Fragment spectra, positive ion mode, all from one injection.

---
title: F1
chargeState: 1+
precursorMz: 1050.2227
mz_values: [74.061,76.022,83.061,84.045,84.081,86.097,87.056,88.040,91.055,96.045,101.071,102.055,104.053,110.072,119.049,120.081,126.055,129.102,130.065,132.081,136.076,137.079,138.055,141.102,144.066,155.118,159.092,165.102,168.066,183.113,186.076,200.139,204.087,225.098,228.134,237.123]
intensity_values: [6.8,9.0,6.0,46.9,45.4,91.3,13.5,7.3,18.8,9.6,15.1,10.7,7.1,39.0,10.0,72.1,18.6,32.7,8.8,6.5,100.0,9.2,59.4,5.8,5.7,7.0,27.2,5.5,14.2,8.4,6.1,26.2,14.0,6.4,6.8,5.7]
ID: Fragments with one fitting formula: 168.066 C8H10NO3+, 165.102 C9H13N2O+, 159.092 C10H11N2+, 155.118 C8H15N2O+, 144.066 C6H10NO3+, 141.102 C7H13N2O+, 138.055 C7H8NO2+, 136.076 C8H10NO+, 132.081 C9H10N+, 130.065 C9H8N+, 126.055 C6H8NO2+, 120.081 C8H10N+, 110.072 C5H8N3+, 102.055 C4H8NO2+, 101.071 C4H9N2O+, 96.045 C5H6NO+, 91.055 C7H7+, 88.040 C3H6NO2+, 87.056 C3H7N2O+, 86.097 C5H12N+, 84.081 C5H10N+, 84.045 C4H6NO+, 83.061 C4H7N2+, 74.061 C3H8NO+. Retention 29.0 min.

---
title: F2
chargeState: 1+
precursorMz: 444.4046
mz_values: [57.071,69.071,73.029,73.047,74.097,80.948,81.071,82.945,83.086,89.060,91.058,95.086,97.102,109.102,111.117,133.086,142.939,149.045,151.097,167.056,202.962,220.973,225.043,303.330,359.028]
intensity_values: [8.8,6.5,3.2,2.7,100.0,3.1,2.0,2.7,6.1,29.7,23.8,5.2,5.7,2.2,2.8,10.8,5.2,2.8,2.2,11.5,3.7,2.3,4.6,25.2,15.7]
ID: Fragments with one fitting formula: 133.086 C6H13O3+, 97.102 C7H13+, 95.086 C7H11+, 89.060 C4H9O2+, 83.086 C6H11+, 74.097 C4H12N+, 69.071 C5H9+. Retention 31.5 min.

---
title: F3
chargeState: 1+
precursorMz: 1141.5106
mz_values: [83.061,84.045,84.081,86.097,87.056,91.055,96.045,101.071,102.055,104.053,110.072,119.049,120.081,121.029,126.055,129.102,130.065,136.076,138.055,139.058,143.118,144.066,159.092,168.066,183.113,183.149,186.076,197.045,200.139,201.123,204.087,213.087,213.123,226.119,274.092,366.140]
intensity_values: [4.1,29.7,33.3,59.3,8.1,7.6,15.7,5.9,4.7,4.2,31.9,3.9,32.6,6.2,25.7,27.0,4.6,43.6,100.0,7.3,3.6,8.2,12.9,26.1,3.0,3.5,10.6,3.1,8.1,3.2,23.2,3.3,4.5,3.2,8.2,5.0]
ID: Fragments with one fitting formula: 168.066 C8H10NO3+, 159.092 C10H11N2+, 144.066 C6H10NO3+, 138.055 C7H8NO2+, 136.076 C8H10NO+, 126.055 C6H8NO2+, 120.081 C8H10N+, 110.072 C5H8N3+, 101.071 C4H9N2O+, 96.045 C5H6NO+, 91.055 C7H7+, 87.056 C3H7N2O+, 86.097 C5H12N+, 84.081 C5H10N+, 84.045 C4H6NO+. Retention 29.1 min.

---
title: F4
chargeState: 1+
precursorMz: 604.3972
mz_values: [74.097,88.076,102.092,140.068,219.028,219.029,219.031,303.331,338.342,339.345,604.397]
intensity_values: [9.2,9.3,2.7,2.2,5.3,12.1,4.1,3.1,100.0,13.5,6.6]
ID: Fragments with one fitting formula: 88.076 C4H10NO+, 74.097 C4H12N+. Retention 32.4 min.

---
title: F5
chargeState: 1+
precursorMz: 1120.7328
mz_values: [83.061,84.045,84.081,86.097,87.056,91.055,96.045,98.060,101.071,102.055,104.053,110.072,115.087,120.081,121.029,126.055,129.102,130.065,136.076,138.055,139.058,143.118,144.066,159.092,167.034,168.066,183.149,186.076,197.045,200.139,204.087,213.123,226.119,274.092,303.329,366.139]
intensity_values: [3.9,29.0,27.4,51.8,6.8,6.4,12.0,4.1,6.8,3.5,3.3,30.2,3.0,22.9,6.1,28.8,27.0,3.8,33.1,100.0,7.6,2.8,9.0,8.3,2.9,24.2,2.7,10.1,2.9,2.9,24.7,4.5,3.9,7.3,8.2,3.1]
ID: Fragments with one fitting formula: 168.066 C8H10NO3+, 159.092 C10H11N2+, 144.066 C6H10NO3+, 138.055 C7H8NO2+, 136.076 C8H10NO+, 126.055 C6H8NO2+, 120.081 C8H10N+, 110.072 C5H8N3+, 101.071 C4H9N2O+, 96.045 C5H6NO+, 91.055 C7H7+, 87.056 C3H7N2O+, 86.097 C5H12N+, 84.081 C5H10N+, 84.045 C4H6NO+. Retention 30.3 min.

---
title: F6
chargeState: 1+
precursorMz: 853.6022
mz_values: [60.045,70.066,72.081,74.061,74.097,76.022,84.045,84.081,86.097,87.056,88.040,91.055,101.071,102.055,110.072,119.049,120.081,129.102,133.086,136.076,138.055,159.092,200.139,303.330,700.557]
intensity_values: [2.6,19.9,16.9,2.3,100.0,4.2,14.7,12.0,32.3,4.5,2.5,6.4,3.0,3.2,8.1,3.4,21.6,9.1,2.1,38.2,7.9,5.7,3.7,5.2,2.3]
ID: Fragments with one fitting formula: 159.092 C10H11N2+, 138.055 C7H8NO2+, 136.076 C8H10NO+, 120.081 C8H10N+, 110.072 C5H8N3+, 91.055 C7H7+, 86.097 C5H12N+, 84.081 C5H10N+, 84.045 C4H6NO+, 74.097 C4H12N+, 72.081 C4H10N+, 70.066 C4H8N+. Retention 32.0 min.

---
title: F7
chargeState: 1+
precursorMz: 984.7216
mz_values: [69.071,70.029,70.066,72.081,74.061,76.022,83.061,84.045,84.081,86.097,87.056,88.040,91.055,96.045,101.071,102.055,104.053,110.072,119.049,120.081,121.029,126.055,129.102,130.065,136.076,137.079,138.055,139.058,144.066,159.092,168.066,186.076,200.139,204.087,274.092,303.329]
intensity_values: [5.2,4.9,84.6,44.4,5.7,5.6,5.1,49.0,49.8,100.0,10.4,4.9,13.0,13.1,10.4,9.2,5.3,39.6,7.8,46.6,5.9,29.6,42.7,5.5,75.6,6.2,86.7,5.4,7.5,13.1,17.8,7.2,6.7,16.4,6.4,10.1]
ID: Fragments with one fitting formula: 168.066 C8H10NO3+, 159.092 C10H11N2+, 144.066 C6H10NO3+, 138.055 C7H8NO2+, 136.076 C8H10NO+, 130.065 C9H8N+, 126.055 C6H8NO2+, 120.081 C8H10N+, 110.072 C5H8N3+, 102.055 C4H8NO2+, 101.071 C4H9N2O+, 96.045 C5H6NO+, 91.055 C7H7+, 87.056 C3H7N2O+, 86.097 C5H12N+, 84.081 C5H10N+, 84.045 C4H6NO+, 83.061 C4H7N2+, 74.061 C3H8NO+, 72.081 C4H10N+, 70.066 C4H8N+, 69.071 C5H9+. Retention 30.2 min.

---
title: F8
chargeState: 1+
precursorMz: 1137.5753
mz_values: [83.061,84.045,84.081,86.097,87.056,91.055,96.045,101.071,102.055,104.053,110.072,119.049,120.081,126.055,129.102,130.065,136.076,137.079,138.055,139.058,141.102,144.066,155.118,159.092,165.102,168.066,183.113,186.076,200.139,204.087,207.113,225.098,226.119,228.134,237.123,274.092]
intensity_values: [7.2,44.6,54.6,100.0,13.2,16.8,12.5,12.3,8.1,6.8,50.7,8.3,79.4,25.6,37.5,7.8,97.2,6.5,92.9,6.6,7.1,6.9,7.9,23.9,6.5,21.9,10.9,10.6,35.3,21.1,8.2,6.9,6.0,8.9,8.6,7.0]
label: ["C4H7N2+","C4H6NO+","C5H10N+","C5H12N+","C3H7N2O+","C7H7+","C5H6NO+","C4H9N2O+","C4H8NO2+",null,"C5H8N3+","C8H7O+","C8H10N+","C6H8NO2+",null,"C9H8N+","C8H10NO+",null,"C7H8NO2+",null,"C7H13N2O+","C6H10NO3+","C8H15N2O+","C10H11N2+","C9H13N2O+","C8H10NO3+","C9H15N2O2+","C8H12NO4+","C9H18N3O2+","C8H14NO5+","C11H15N2O2+",null,"C10H16N3O3+","C10H18N3O3+","C12H17N2O3+","C11H16NO7+"]
ID: Tentative composition C62H77N10O11+. Estimated probability 0.58. Retention 29.6 min.

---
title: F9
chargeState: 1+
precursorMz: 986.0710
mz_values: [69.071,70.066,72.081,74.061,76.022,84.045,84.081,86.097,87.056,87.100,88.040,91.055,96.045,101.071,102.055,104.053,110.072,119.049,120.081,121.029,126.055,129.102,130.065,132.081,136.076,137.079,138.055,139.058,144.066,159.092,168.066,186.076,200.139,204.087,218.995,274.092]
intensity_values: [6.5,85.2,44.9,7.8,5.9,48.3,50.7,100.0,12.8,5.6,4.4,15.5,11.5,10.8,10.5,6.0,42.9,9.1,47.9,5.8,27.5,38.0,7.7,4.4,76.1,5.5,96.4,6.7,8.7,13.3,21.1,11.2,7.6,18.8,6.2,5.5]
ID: Fragments with one fitting formula: 168.066 C8H10NO3+, 159.092 C10H11N2+, 144.066 C6H10NO3+, 138.055 C7H8NO2+, 136.076 C8H10NO+, 130.065 C9H8N+, 126.055 C6H8NO2+, 120.081 C8H10N+, 110.072 C5H8N3+, 102.055 C4H8NO2+, 101.071 C4H9N2O+, 96.045 C5H6NO+, 91.055 C7H7+, 87.056 C3H7N2O+, 86.097 C5H12N+, 84.081 C5H10N+, 84.045 C4H6NO+, 74.061 C3H8NO+, 72.081 C4H10N+, 70.066 C4H8N+, 69.071 C5H9+. Retention 30.4 min.

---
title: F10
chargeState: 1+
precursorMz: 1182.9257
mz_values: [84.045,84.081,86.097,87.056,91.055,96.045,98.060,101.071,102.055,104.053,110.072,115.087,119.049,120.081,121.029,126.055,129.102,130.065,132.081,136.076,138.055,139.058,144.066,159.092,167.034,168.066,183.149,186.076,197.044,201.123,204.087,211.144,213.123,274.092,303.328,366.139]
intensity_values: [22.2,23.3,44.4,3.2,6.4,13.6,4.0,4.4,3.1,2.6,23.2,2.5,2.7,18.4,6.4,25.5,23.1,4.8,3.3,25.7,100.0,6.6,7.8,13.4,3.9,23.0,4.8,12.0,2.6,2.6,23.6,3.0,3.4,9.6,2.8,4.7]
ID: Fragments with one fitting formula: 168.066 C8H10NO3+, 159.092 C10H11N2+, 144.066 C6H10NO3+, 138.055 C7H8NO2+, 136.076 C8H10NO+, 126.055 C6H8NO2+, 120.081 C8H10N+, 110.072 C5H8N3+, 96.045 C5H6NO+, 91.055 C7H7+, 86.097 C5H12N+, 84.081 C5H10N+, 84.045 C4H6NO+. Retention 29.2 min.

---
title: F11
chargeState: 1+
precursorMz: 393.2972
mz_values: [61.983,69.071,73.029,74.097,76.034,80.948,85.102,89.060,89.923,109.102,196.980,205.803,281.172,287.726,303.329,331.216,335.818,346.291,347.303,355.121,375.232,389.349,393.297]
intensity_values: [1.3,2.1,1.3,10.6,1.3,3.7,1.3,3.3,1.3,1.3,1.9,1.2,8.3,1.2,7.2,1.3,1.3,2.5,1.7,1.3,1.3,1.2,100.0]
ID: Tentative composition C22H42NaO4+. This spectrum alone may not be enough to confirm it. Retention 31.4 min.

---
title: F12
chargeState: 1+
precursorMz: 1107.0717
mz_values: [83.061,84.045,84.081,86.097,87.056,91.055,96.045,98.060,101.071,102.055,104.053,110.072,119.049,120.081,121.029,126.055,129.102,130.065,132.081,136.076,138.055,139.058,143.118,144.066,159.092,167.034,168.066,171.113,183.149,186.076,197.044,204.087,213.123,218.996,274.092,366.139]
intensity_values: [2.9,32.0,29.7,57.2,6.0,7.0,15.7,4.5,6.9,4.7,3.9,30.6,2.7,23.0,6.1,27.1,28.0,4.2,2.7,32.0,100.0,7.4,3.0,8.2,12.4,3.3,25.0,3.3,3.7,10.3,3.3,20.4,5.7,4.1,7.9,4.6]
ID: Fragments with one fitting formula: 168.066 C8H10NO3+, 159.092 C10H11N2+, 144.066 C6H10NO3+, 138.055 C7H8NO2+, 136.076 C8H10NO+, 126.055 C6H8NO2+, 120.081 C8H10N+, 110.072 C5H8N3+, 101.071 C4H9N2O+, 96.045 C5H6NO+, 91.055 C7H7+, 87.056 C3H7N2O+, 86.097 C5H12N+, 84.081 C5H10N+, 84.045 C4H6NO+. Retention 29.3 min.

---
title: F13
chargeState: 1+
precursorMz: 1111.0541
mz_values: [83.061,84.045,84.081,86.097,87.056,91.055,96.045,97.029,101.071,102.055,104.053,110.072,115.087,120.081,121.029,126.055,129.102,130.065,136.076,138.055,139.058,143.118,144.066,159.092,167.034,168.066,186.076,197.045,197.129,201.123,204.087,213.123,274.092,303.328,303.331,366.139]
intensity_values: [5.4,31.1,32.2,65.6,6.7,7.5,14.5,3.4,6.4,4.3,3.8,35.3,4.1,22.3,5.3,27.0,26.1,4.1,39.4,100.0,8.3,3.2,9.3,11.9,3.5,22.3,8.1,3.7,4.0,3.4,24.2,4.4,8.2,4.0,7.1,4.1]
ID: Fragments with one fitting formula: 168.066 C8H10NO3+, 159.092 C10H11N2+, 144.066 C6H10NO3+, 138.055 C7H8NO2+, 136.076 C8H10NO+, 126.055 C6H8NO2+, 120.081 C8H10N+, 110.072 C5H8N3+, 101.071 C4H9N2O+, 96.045 C5H6NO+, 91.055 C7H7+, 87.056 C3H7N2O+, 86.097 C5H12N+, 84.081 C5H10N+, 84.045 C4H6NO+, 83.061 C4H7N2+. Retention 30.8 min.

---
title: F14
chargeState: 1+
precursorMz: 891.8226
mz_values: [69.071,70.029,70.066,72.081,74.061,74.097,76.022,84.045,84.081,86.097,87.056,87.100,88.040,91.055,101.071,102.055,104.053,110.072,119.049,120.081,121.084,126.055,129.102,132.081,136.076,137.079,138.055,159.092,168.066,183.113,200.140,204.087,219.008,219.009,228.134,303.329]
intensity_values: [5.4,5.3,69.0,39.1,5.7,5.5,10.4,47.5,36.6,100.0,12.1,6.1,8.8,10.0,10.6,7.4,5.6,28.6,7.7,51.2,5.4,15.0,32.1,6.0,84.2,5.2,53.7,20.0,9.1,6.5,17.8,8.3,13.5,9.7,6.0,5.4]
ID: Fragments with one fitting formula: 168.066 C8H10NO3+, 159.092 C10H11N2+, 138.055 C7H8NO2+, 136.076 C8H10NO+, 132.081 C9H10N+, 126.055 C6H8NO2+, 120.081 C8H10N+, 110.072 C5H8N3+, 102.055 C4H8NO2+, 101.071 C4H9N2O+, 91.055 C7H7+, 88.040 C3H6NO2+, 87.056 C3H7N2O+, 86.097 C5H12N+, 84.081 C5H10N+, 84.045 C4H6NO+, 74.097 C4H12N+, 74.061 C3H8NO+, 72.081 C4H10N+, 70.066 C4H8N+, 70.029 C3H4NO+, 69.071 C5H9+. Retention 31.5 min.

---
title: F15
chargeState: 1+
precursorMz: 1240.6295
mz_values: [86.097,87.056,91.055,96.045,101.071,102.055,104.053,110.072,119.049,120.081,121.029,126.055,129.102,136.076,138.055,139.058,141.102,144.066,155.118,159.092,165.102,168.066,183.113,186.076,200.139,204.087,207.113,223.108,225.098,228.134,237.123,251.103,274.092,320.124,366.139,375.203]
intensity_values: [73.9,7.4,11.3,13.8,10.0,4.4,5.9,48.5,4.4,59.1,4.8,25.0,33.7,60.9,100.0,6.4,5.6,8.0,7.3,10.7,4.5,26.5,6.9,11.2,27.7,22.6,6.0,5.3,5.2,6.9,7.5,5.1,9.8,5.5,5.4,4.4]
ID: Fragments with one fitting formula: 168.066 C8H10NO3+, 159.092 C10H11N2+, 155.118 C8H15N2O+, 144.066 C6H10NO3+, 141.102 C7H13N2O+, 138.055 C7H8NO2+, 136.076 C8H10NO+, 126.055 C6H8NO2+, 120.081 C8H10N+, 110.072 C5H8N3+, 101.071 C4H9N2O+, 96.045 C5H6NO+, 91.055 C7H7+, 87.056 C3H7N2O+, 86.097 C5H12N+. Retention 29.3 min.

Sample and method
Organism: Vipera
Instrument: Q Exactive HF
Preparation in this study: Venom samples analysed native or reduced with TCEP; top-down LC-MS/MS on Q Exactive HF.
Material: venom
Treatment: reduced with TCEP
Data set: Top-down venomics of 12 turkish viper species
Keywords: Venom, Top-down proteomics, Top-down venomics
